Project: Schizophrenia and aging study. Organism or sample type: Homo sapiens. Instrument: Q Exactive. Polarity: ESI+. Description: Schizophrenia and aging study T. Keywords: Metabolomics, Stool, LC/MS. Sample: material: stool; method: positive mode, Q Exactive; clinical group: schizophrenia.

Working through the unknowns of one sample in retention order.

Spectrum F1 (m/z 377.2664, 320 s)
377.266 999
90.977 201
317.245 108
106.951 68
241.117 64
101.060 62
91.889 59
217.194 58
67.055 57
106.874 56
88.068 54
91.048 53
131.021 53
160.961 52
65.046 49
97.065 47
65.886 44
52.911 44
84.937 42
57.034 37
Tentative composition C21H38NaO4+. Another ion of the same compound would help confirm this.

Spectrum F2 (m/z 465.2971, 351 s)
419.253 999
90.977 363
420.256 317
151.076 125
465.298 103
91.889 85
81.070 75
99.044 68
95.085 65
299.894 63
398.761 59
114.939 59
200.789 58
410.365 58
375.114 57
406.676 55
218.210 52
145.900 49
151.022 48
Small ions: 151.076 C9H11O2+, 99.044 C5H7O2+, 95.085 C7H11+, 81.070 C6H9+.

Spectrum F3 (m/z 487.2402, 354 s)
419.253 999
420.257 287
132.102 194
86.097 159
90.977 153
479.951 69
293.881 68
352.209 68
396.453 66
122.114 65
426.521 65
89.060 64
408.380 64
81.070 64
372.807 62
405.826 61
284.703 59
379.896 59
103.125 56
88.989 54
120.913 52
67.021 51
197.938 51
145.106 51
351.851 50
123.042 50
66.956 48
Small ions: 132.102 C6H14NO2+, 89.060 C4H9O2+, 86.097 C5H12N+, 81.070 C6H9+. Often a marker: 86.097 (leucine or isoleucine immonium); isomers are possible.

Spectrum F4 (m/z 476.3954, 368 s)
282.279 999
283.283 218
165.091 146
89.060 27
Small ions: 165.091 C10H13O2+. Candidate ion formulas, none certain: C26H54NO6+ (73% of fragment height).

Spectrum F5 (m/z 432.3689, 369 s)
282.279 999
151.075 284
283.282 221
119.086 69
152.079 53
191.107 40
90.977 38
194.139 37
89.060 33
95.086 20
Tentative composition C24H50NO5+.
Assigned peaks: 119.086: C9H11+ | 151.075: C9H11O2+ | 191.107: C12H15O2+ | 282.279: C18H36NO+
Structure candidates for C24H49NO5 [M+H]+, most likely first: CCCCCCCCCCCCCCCC(=O)NCCOCCOCCOCCO: 0.11 | none of these: 0.89

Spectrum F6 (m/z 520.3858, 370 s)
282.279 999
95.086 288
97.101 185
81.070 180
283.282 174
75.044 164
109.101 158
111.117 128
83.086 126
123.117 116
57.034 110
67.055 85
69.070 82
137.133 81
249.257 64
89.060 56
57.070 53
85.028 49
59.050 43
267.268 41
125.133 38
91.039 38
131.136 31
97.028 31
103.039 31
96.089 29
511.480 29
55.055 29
Small ions: 137.133 C10H17+, 123.117 C9H15+, 111.117 C8H15+, 109.101 C8H13+, 97.101 C7H13+, 95.086 C7H11+, 89.060 C4H9O2+, 83.086 C6H11+, 81.070 C6H9+, 75.044 C3H7O2+, 69.070 C5H9+, 67.055 C5H7+, 57.070 C4H9+, 57.034 C3H5O+.

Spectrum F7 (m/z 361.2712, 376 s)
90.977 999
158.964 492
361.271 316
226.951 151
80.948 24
The ion is C21H38NaO3+. Another ion of the same compound would help confirm this. Some main peaks are unassigned, so the spectrum may be mixed.

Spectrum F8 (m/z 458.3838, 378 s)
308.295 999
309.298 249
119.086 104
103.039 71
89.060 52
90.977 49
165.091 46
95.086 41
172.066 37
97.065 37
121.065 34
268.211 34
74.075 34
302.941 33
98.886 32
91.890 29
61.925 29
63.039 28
Tentative composition C26H52NO5+.
Assigned peaks: 95.086: C7H11+ | 103.039: C4H7O3+ | 119.086: C9H11+ | 165.091: C10H13O2+ | 308.295: C20H38NO+
Structure candidates for C26H51NO5 [M+H]+, most likely first: CCCCCCCCC=CCCCCCCCC(=O)NCCOCCOCCOCCO: 0.34 | none of these: 0.66

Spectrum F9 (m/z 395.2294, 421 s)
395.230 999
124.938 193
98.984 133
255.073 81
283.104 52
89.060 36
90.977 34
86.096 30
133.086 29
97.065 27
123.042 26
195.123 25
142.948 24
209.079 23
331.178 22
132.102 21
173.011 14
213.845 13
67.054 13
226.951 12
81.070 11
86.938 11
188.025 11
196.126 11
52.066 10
Small ions: 133.086 C6H13O3+, 132.102 C6H14NO2+, 97.065 C6H9O+, 89.060 C4H9O2+, 86.096 C5H12N+, 81.070 C6H9+, 67.054 C5H7+. Often a marker: 89.060 (polyethylene glycol unit), 86.096 (leucine or isoleucine immonium); isomers are possible.

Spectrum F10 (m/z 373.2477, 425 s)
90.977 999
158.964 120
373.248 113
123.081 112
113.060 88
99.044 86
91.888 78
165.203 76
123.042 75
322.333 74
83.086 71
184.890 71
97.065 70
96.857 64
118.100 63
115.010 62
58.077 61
Small ions: 123.081 C8H11O+, 113.060 C6H9O2+, 99.044 C5H7O2+, 97.065 C6H9O+, 83.086 C6H11+.

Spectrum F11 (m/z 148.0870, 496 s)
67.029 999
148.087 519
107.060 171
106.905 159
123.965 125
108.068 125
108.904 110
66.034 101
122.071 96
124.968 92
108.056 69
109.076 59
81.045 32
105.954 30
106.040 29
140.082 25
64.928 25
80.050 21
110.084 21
Tentative composition C8H10N3+.
Assigned peaks: 66.034: C4H4N+ | 67.029: C3H3N2+ | 107.060: C6H7N2+ | 108.056: C5H6N3+ | 108.068: C6H8N2+• | 109.076: C6H9N2+ | 122.071: C6H8N3+ | 148.087: C8H10N3+ precursor

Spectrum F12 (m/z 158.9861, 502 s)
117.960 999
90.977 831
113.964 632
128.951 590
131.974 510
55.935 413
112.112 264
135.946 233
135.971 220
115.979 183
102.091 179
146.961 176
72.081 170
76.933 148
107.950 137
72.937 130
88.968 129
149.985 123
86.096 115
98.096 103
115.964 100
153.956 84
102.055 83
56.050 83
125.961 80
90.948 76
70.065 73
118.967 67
Reads as inorganic or metal-containing ion.
